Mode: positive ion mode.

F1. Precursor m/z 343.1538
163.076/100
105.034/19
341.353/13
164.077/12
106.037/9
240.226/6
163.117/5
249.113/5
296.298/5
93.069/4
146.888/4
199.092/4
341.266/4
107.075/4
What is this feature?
Tentatively Di(propylene glycol) dibenzoate, CC(COCC(C)OC(=O)c1ccccc1)OC(=O)c1ccccc1 (C20H22O5, [M+H]+). This scan alone may not settle the call. Retention 366 s.
Possible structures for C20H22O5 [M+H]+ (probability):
- Di(propylene glycol) dibenzoate, CC(COCC(C)OC(=O)c1ccccc1)OC(=O)c1ccccc1: 0.50
- 2-(2-benzoyloxypropoxy)propyl benzoate, CC(COC(=O)c1ccccc1)OCC(C)OC(=O)c1ccccc1: 0.06
- 3-(3-benzoyloxypropoxy)propyl benzoate, O=C(OCCCOCCCOC(=O)c1ccccc1)c1ccccc1: 0.06
- 3-(2-benzoyloxypropoxy)propyl benzoate, CC(COCCCOC(=O)c1ccccc1)OC(=O)c1ccccc1: 0.03
- other: 0.35

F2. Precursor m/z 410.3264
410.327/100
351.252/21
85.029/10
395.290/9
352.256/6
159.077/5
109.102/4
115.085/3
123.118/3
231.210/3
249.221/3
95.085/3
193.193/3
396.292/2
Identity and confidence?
Precursor loses C3H9N to 351.252. Tentative composition C24H44NO4+. Retention 349 s.

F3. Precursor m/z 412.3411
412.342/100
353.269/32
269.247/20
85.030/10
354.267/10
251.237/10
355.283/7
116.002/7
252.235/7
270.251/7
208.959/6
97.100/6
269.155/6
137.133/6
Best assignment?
Precursor loses C3H9N to 353.269. Tentative composition C24H46NO4+. Likely class: Fatty Acyls. Retention 374 s.

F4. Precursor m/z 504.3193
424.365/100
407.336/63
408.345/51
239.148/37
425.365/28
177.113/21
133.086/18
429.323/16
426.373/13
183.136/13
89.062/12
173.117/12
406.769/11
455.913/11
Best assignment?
Precursor loses SO3 to 424.365. Tentative composition C22H50NO9S+. This scan alone may not settle the call. Retention 372 s.

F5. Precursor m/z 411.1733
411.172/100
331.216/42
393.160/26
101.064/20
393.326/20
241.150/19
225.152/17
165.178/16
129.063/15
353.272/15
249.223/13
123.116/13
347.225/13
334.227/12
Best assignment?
Precursor loses H2O to 393.160, SO3 to 331.216. Formula: undetermined. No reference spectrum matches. Retention 358 s.

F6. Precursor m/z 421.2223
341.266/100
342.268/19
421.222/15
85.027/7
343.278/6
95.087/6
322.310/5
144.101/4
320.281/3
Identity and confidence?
Precursor loses SO3 to 341.266. Main product ions: 341.266 C18H38NaO4+, 95.087 C7H11+. Likely formula C18H38O7S ([M+Na]+, ion C18H38NaO7S+). Retention 359 s.
Possible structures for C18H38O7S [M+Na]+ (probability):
- 2-[2-(2-dodecoxyethoxy)ethoxy]ethyl hydrogen sulfate, CCCCCCCCCCCCOCCOCCOCCOS(=O)(=O)O: 0.52
- other: 0.48

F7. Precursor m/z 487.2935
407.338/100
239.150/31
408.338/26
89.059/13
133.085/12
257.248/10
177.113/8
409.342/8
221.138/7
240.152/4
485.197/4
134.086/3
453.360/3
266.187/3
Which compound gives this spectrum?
Precursor loses SO3 to 407.338. Assigned ions: 407.338 C22H47O6+, 239.150 C10H23O6+, 89.059 C4H9O2+. [M+H]+ of C22H46O9S; probably C12-alkyl-5-ethoxy-sulfate, CCCCCCCCCCCCOCCOCCOCCOCCOCCOS(=O)(=O)O or a near isomer. Likely class: Organic sulfuric acids and derivatives. Retention 368 s.
Possible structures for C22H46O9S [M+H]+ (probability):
- C12-alkyl-5-ethoxy-sulfate, CCCCCCCCCCCCOCCOCCOCCOCCOCCOS(=O)(=O)O: 0.73
- other: 0.27

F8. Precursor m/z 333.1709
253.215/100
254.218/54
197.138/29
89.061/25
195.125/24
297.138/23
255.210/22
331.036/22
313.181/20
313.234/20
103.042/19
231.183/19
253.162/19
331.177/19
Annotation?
Precursor loses SO3 to 253.215. Tentative composition C14H30NaO5S+. This scan alone may not settle the call. Retention 348 s.

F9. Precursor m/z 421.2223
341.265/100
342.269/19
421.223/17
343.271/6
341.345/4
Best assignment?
Precursor loses SO3 to 341.265. [M+Na]+ of C18H38O7S; a weak lead is 2-[2-(2-dodecoxyethoxy)ethoxy]ethyl hydrogen sulfate, CCCCCCCCCCCCOCCOCCOCCOS(=O)(=O)O or something close to it. Likely class: Organic sulfuric acids and derivatives. Retention 363 s.
Possible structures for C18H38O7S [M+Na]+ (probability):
- 2-[2-(2-dodecoxyethoxy)ethoxy]ethyl hydrogen sulfate, CCCCCCCCCCCCOCCOCCOCCOS(=O)(=O)O: 0.53
- other: 0.47

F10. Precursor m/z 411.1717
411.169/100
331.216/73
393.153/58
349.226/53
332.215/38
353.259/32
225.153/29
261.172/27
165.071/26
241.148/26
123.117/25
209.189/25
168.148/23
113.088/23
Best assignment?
Precursor loses SO3 to 331.216. Formula: undetermined. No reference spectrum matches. Retention 356 s.

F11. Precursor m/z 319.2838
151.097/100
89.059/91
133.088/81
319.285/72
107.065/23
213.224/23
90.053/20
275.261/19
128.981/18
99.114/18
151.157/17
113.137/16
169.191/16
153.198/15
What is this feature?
Ion formula C18H39O4+; adduct and structure open. This scan alone may not settle the call. Retention 361 s.

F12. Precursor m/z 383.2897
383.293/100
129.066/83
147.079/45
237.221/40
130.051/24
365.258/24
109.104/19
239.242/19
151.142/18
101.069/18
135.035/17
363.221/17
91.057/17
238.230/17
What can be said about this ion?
Fragment formulas: 237.221 C16H29O+, 147.079 C10H11O+, 129.066 C5H9N2O2+. Tentative composition C21H39N2O4+. Retention 355 s.

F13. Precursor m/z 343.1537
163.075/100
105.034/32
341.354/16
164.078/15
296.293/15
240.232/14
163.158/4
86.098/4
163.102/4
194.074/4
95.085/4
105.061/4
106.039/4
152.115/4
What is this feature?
[M+H]+ of C20H22O5; a weak lead is Di(propylene glycol) dibenzoate, CC(COCC(C)OC(=O)c1ccccc1)OC(=O)c1ccccc1 or something close to it. This scan alone may not settle the call. Retention 364 s.
Possible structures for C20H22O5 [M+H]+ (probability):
- Di(propylene glycol) dibenzoate, CC(COCC(C)OC(=O)c1ccccc1)OC(=O)c1ccccc1: 0.29
- 2-(2-benzoyloxypropoxy)propyl benzoate, CC(COC(=O)c1ccccc1)OCC(C)OC(=O)c1ccccc1: 0.17
- 3-(3-benzoyloxypropoxy)propyl benzoate, O=C(OCCCOCCCOC(=O)c1ccccc1)c1ccccc1: 0.07
- 3-(2-benzoyloxypropoxy)propyl benzoate, CC(COCCCOC(=O)c1ccccc1)OC(=O)c1ccccc1: 0.05
- other: 0.42

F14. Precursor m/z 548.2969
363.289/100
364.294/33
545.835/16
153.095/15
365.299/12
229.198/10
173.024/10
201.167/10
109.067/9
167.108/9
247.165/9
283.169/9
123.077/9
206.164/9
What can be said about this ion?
Tentative composition C26H47NO9P+. Likely class: Glycerophospholipids. Retention 345 s.

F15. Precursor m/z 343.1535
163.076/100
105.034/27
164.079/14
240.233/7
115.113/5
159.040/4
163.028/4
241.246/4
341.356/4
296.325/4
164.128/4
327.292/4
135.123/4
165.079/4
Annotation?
[M+H]+ of C20H22O5; a weak lead is Di(propylene glycol) dibenzoate, CC(COCC(C)OC(=O)c1ccccc1)OC(=O)c1ccccc1 or something close to it. This scan alone may not settle the call. Retention 369 s.
Possible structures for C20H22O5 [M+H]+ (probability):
- Di(propylene glycol) dibenzoate, CC(COCC(C)OC(=O)c1ccccc1)OC(=O)c1ccccc1: 0.44
- 3-(3-benzoyloxypropoxy)propyl benzoate, O=C(OCCCOCCCOC(=O)c1ccccc1)c1ccccc1: 0.08
- 2-(2-benzoyloxypropoxy)propyl benzoate, CC(COC(=O)c1ccccc1)OCC(C)OC(=O)c1ccccc1: 0.07
- other: 0.41

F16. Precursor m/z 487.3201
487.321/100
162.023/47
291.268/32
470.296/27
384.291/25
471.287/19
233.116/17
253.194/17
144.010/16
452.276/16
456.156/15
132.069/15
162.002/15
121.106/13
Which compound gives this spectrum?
Precursor loses NH3 to 470.296. Tentative formulas, best first: C28H43N2O5+ 0.20. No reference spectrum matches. Retention 360 s.

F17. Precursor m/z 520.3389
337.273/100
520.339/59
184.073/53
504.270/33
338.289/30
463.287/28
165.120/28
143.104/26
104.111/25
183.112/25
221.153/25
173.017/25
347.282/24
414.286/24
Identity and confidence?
Main product ions: 463.287 C23H44O7P+, 337.273 C21H37O3+, 221.153 C14H21O2+, 184.073 C5H15NO4P+. Tentative composition C26H51NO7P+. Retention 344 s.

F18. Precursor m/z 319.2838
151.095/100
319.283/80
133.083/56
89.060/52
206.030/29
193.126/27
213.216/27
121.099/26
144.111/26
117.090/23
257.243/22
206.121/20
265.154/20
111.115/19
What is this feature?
Likely formula C18H38O4 ([M+H]+, ion C18H39O4+). Much of the strong signal is not assigned to this ion. Retention 365 s.

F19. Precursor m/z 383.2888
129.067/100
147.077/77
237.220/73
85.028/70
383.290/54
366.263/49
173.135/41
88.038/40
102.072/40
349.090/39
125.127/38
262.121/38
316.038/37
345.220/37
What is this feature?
Precursor loses NH3 to 366.263. A weak lead: FA 16:1 amide of glutamine, C21H38N2O4, [M+H]+. This scan alone may not settle the call. Retention 356 s.

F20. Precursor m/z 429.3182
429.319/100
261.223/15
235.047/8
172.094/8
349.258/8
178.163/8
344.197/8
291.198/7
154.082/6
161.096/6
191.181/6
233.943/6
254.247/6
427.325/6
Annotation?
Tentative composition C22H46NaO6+. Another ion of the same compound would help confirm this. Retention 372 s.

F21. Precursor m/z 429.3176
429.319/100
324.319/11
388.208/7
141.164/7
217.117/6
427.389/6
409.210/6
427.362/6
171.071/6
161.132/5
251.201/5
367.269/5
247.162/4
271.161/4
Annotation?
Tentative composition C22H46NaO6+. Another ion of the same compound would help confirm this. Retention 370 s.

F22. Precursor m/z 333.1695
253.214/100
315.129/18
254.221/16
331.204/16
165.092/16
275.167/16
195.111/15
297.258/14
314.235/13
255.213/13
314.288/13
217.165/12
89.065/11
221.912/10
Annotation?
Precursor loses SO3 to 253.214. [M+Na]+ of C14H30O5S; a weak lead is C12-ae1s (tentative), CCCCCCCCCCCCOCCOS(=O)(=O)O or something close to it. Likely class: Organic sulfuric acids and derivatives. This scan alone may not settle the call. Retention 346 s.
Possible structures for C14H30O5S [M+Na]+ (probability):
- C12-ae1s (tentative), CCCCCCCCCCCCOCCOS(=O)(=O)O: 0.59
- other: 0.41

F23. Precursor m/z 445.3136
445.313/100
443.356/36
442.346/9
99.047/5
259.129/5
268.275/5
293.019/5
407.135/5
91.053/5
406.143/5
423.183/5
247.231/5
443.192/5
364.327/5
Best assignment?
Ion formula C22H46NaO7+; adduct and structure open. Another ion of the same compound would help confirm this. Retention 342 s.

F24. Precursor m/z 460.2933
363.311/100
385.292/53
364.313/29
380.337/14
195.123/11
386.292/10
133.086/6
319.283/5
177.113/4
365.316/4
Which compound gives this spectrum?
Precursor loses SO3 to 380.337. Assigned ions: 363.311 C20H43O5+, 319.283 C18H39O4+, 195.123 C8H19O5+, 177.113 C8H17O4+, 133.086 C6H13O3+. [M+NH4]+ of C20H42O8S; a weak lead is CCCCCCCCCCCCOCCOCCOCCOCCOS(=O)(=O)O or something close to it. Likely class: Organic sulfuric acids and derivatives. Retention 365 s.
Possible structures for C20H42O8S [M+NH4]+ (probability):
- CCCCCCCCCCCCOCCOCCOCCOCCOS(=O)(=O)O: 0.61
- other: 0.39

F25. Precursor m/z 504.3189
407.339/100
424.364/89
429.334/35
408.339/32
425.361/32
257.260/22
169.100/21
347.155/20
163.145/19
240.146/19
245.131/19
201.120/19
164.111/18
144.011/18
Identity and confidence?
Precursor loses SO3 to 424.364. Tentative composition C22H50NO9S+. This scan alone may not settle the call. Retention 373 s.

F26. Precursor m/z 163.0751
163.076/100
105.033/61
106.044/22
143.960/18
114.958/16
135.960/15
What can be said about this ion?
Likely formula C10H10O2 ([M+H]+, ion C10H11O2+). Retention 368 s.

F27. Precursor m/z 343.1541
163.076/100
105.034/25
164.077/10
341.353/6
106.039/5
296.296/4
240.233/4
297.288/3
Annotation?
[M+H]+ of C20H22O5; a weak lead is Di(propylene glycol) dibenzoate, CC(COCC(C)OC(=O)c1ccccc1)OC(=O)c1ccccc1 or something close to it. This scan alone may not settle the call. Retention 365 s.
Possible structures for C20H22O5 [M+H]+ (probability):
- Di(propylene glycol) dibenzoate, CC(COCC(C)OC(=O)c1ccccc1)OC(=O)c1ccccc1: 0.29
- 2-(2-benzoyloxypropoxy)propyl benzoate, CC(COC(=O)c1ccccc1)OCC(C)OC(=O)c1ccccc1: 0.17
- 3-(3-benzoyloxypropoxy)propyl benzoate, O=C(OCCCOCCCOC(=O)c1ccccc1)c1ccccc1: 0.07
- 3-(2-benzoyloxypropoxy)propyl benzoate, CC(COCCCOC(=O)c1ccccc1)OC(=O)c1ccccc1: 0.05
- other: 0.42

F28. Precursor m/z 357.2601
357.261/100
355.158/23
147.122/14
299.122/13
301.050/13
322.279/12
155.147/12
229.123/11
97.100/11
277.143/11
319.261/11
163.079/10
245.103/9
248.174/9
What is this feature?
Tentative composition C18H38NaO5+. Another ion of the same compound would help confirm this. Much of the strong signal is not assigned to this ion. Retention 344 s.

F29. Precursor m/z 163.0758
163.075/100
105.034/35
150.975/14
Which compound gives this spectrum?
Ion formula C10H11O2+; adduct and structure open. This scan alone may not settle the call. Retention 366 s.
Possible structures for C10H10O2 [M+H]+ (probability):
- Benzoylacetone, CC(=O)CC(=O)c1ccccc1: 0.26
- Allyl benzoate, C=CCOC(=O)c1ccccc1: 0.13
- cyclopropyl benzoate, O=C(OC1CC1)c1ccccc1: 0.03
- other: 0.58

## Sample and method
Source: Homo sapiens
MS platform: maXis
Sample: time: Week 9; method: reverse phase C18, positive ESI, Maxis Impact II; clinical group: healthy; material: skin swab, armpit
Dataset: Lululemon clothes study
